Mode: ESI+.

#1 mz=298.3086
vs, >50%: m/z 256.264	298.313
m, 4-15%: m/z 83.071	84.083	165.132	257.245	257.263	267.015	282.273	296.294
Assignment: Ranked ion formulas (unconfirmed): C19H40NO+, score 0.20. Eluted at 8.0 min.

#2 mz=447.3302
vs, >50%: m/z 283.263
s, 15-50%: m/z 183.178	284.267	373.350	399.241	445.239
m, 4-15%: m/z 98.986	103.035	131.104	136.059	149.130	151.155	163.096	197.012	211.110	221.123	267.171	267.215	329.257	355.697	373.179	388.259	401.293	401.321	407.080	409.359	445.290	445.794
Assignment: Best ion formula, uncertain: C24H47O7+. This scan alone may not settle the call. Some main peaks are unassigned, so the spectrum may be mixed. Eluted at 7.5 min.

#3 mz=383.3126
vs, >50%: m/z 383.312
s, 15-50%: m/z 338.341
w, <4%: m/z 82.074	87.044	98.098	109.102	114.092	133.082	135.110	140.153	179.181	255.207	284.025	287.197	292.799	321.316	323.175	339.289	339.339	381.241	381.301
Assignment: Best ion formula, uncertain: C21H44NaO4+. This ion alone may not settle the call. Eluted at 7.7 min.

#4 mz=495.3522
vs, >50%: m/z 311.294 [C20H39O2+]
s, 15-50%: m/z 133.085
m, 4-15%: m/z 85.060	87.045 [C4H7O2+]	89.059	97.100	98.984 [H4O4P+]	134.102	146.903	177.114	178.114	205.885	221.133 [C17H17+]	229.197	250.101	267.167	297.271	298.282	301.230	311.243 [C14H36N2O3P+]	311.353	312.298	313.304	433.338	436.357	457.334	466.267	492.837
Assignment: Best ion formula, uncertain: C24H52N2O6P+. This scan alone may not settle the call. Confidence 0.62. Eluted at 7.9 min.

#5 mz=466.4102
vs, >50%: m/z 449.385 [C25H53O6+ (loss of NH3)]
s, 15-50%: m/z 89.058	133.087	239.149 [C10H23O6+]	450.390	451.388
m, 4-15%: m/z 85.099	90.065	111.117 [C8H15+]	121.099	125.131	131.069	135.113	141.157	177.111	197.128	211.238	240.161	277.173	309.220	327.336	341.211	361.332 [C21H45O4+]	406.299	447.220	449.256	464.351	464.420
Assignment: [M+NH4]+ of C25H52O6; a weak lead is CCCCCCCCCCCCCCCOCCOCCOCCOCCOCCO or something close to it. This scan alone may not settle the call. Confidence 0.52. Eluted at 7.7 min.
Candidates for C25H52O6 [M+NH4]+, with the chance of each: CCCCCCCCCCCCCCCOCCOCCOCCOCCOCCO, p=0.52; none of these, p=0.48

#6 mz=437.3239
vs, >50%: m/z 98.983	437.321 [C24H46NaO5+ (precursor)]
m, 4-15%: m/z 85.105	95.082	97.100 [C7H13+]	105.034 [C7H5O+]	195.992	216.838	233.118	267.165	268.171	269.020	269.172 [C13H26NaO4+]	280.988	291.213	324.250	375.287	377.260	420.982	434.473	435.309
w, <4%: m/z 419.351	422.001	435.240
Assignment: Best ion formula, uncertain: C24H46NaO5+. This ion alone may not settle the call. Confidence 0.69. Eluted at 7.8 min.

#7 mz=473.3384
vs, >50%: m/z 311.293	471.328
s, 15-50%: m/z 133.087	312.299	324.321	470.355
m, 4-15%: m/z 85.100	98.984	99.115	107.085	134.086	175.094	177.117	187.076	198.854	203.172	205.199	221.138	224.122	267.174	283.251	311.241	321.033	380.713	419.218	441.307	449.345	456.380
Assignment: Best ion formula, uncertain: C28H45N2O4+. This scan alone may not settle the call. Eluted at 8.0 min.

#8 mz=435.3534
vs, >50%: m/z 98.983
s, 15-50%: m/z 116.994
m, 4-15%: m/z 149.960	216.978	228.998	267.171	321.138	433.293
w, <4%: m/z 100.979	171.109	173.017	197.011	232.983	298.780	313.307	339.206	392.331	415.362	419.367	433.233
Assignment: [M+Na]+ of C24H48N2O3; a weak lead is 2-amino-6-(octadecanoylamino)hexanoic acid, CCCCCCCCCCCCCCCCCC(=O)NCCCCC(N)C(=O)O or something close to it. This scan alone may not settle the call. Confidence 0.50. Eluted at 7.9 min.
Candidates for C24H48N2O3 [M+Na]+, with the chance of each: 2-amino-6-(octadecanoylamino)hexanoic acid, CCCCCCCCCCCCCCCCCC(=O)NCCCCC(N)C(=O)O, p=0.50; none of these, p=0.50

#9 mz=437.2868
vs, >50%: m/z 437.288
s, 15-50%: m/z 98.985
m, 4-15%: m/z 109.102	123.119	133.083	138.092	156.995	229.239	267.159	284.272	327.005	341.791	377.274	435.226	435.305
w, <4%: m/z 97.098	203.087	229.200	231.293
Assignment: Best ion formula, uncertain: C23H42NaO6+. This scan alone may not settle the call. Eluted at 7.5 min.

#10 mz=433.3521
vs, >50%: m/z 283.263 [C18H35O2+]
s, 15-50%: m/z 98.983
m, 4-15%: m/z 284.262
w, <4%: m/z 284.306	285.273	431.316	433.352 [C24H49O6+ (precursor)]
Assignment: Likely 2-[2-[2-(2-hydroxyethoxy)ethoxy]ethoxy]ethyl hexadecanoate, CCCCCCCCCCCCCCCC(=O)OCCOCCOCCOCCO or a close isomer (C24H48O6, [M+H]+). Likely class: Fatty Acyls. Confidence 0.79. Eluted at 7.7 min.
Candidates for C24H48O6 [M+H]+, with the chance of each: 2-[2-[2-(2-hydroxyethoxy)ethoxy]ethoxy]ethyl hexadecanoate, CCCCCCCCCCCCCCCC(=O)OCCOCCOCCOCCO, p=0.79; none of these, p=0.21

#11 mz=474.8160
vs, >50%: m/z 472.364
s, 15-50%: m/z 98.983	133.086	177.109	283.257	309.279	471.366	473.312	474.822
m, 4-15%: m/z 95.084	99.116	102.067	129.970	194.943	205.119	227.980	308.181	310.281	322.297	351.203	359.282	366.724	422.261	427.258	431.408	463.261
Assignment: By mass alone: 133.086 C6H13O3+, 99.116 C7H15+. Often a marker: 133.086 (polyethylene glycol unit); isomers are possible. Eluted at 7.8 min.

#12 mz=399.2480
vs, >50%: m/z 199.072 [C6H16O5P+]	299.163 [C12H28O6P+]
s, 15-50%: m/z 101.094	300.172	399.253 [C18H40O7P+ (precursor)]
m, 4-15%: m/z 102.096	109.100	115.965 [C3HO3P+•]	164.155	214.090	243.063 [C7H16O7P+]	287.795	299.117	305.239	359.157	380.314	397.212	397.301	397.337	397.377
Assignment: [M+H]+ of C18H39O7P, probably Tri(butoxyethyl)phosphate, CCCCOCCOP(=O)(OCCOCCCC)OCCOCCCC. Likely class: Organic phosphoric acids and derivatives. This scan alone may not settle the call. Confidence 0.82. Eluted at 7.8 min.
Candidates for C18H39O7P [M+H]+, with the chance of each: Tri(butoxyethyl)phosphate, CCCCOCCOP(=O)(OCCOCCCC)OCCOCCCC, p=0.82; tris[2-(2-methylpropoxy)ethyl] phosphate, CC(C)COCCOP(=O)(OCCOCC(C)C)OCCOCC(C)C, p=0.03; none of these, p=0.15

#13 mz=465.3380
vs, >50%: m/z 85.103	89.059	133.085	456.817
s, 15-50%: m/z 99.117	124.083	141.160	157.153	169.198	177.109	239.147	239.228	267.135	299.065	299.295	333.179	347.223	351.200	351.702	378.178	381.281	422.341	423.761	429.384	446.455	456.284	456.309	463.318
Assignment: By mass alone: 99.117 C7H15+, 89.059 C4H9O2+. Often a marker: 89.059 (polyethylene glycol unit); isomers are possible. Eluted at 7.4 min.

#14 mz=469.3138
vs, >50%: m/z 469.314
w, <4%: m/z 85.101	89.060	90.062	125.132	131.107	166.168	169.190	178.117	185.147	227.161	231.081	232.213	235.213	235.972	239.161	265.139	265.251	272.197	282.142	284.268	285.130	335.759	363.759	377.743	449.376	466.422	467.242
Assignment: Best ion formula, uncertain: C26H45O7+. This scan alone may not settle the call. Eluted at 7.5 min.

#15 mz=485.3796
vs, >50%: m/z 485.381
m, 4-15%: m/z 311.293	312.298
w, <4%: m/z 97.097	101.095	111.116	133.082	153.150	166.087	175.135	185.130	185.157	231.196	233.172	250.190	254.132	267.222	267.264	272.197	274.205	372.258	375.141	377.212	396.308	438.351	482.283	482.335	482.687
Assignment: Best ion formula, uncertain: C26H54NaO6+. This ion alone may not settle the call. Eluted at 8.0 min.

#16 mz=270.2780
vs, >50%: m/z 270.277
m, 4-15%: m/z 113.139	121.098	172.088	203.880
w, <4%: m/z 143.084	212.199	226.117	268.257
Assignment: Best ion formula, uncertain: C17H36NO+. This scan alone may not settle the call. Eluted at 7.7 min.

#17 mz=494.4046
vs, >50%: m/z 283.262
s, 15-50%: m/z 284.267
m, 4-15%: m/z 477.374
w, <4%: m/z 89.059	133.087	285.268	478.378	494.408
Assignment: Composition C26H56NO7+; not identified further. Some main peaks are unassigned, so the spectrum may be mixed. Eluted at 7.6 min.

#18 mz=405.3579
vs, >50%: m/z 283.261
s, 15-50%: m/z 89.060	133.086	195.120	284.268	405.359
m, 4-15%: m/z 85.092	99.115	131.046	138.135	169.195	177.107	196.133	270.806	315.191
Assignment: Best ion formula, uncertain: C23H49O5+. This scan alone may not settle the call. Some main peaks are unassigned, so the spectrum may be mixed. Eluted at 7.7 min.

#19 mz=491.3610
vs, >50%: m/z 283.262 [C18H35O2+]	284.267
m, 4-15%: m/z 99.115	101.096 [C6H13O+]	127.148 [C9H19+]	145.097	146.910	147.113	155.141	163.148 [C12H19+]	165.132	199.093	199.207	220.214	238.143	242.896	245.148	294.192	312.320	315.097	351.722	362.221	398.760	408.130	457.406	482.850	483.862	486.868
Assignment: [M+H]+ of C26H50O8; a weak lead is CCCCCCCCCCCCCCCC(=O)OCCOCCOCCOCCOCC(=O)O or something close to it. This scan alone may not settle the call. Confidence 0.57. Eluted at 7.6 min.
Candidates for C26H50O8 [M+H]+, with the chance of each: CCCCCCCCCCCCCCCC(=O)OCCOCCOCCOCCOCC(=O)O, p=0.57; none of these, p=0.43

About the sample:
Sample origin: Homo sapiens
Acquired on: maXis
Preparation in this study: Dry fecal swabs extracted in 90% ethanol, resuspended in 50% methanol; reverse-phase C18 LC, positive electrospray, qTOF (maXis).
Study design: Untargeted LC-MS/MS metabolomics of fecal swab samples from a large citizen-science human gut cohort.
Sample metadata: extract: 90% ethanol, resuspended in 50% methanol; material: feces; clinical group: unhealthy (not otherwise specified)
Title: AmericanGut3K dataset
Tags: Fecal
Accession: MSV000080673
